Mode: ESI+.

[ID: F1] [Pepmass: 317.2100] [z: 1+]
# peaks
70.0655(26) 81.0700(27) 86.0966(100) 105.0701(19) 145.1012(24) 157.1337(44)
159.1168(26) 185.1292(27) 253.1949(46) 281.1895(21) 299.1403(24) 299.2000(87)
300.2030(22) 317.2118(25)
Neutral losses: H2O to 299.2000, 2 H2O to 281.1895, CH2O2 + H2O to 253.1949. Low-mass fragments fit 159.1168 C12H15+, 145.1012 C11H13+, 105.0701 C8H9+, 86.0966 C5H12N+, 81.0700 C6H9+, 70.0655 C4H8N+. Possible markers: 86.0966 (leucine or isoleucine immonium), 70.0655 (proline immonium). Formula: undetermined. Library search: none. Observed at 135 s.

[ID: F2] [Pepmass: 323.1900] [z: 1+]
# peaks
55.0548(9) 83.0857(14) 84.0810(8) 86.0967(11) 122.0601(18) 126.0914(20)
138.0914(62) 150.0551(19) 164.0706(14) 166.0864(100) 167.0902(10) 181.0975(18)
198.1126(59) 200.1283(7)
Low-mass fragments fit 86.0967 C5H12N+, 84.0810 C5H10N+, 83.0857 C6H11+, 55.0548 C4H7+. Formula: undetermined. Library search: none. Observed at 136 s.

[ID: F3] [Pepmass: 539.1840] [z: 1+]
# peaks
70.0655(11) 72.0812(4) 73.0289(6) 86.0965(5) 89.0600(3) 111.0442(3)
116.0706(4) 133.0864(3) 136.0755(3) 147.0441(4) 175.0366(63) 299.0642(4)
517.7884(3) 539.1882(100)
Low-mass fragments fit 116.0706 C5H10NO2+, 86.0965 C5H12N+, 73.0289 C3H5O2+, 72.0812 C4H10N+, 70.0655 C4H8N+. Possible markers: 70.0655 (proline immonium). Formula: undetermined. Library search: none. Observed at 133 s.

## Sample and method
Organism: Rattus norvegicus
Acquired on: Q Exactive
Study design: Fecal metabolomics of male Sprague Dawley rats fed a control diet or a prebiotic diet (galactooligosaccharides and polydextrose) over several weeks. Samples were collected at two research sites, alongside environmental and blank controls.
Material: feces
Project: ONR RatStudy
Accession: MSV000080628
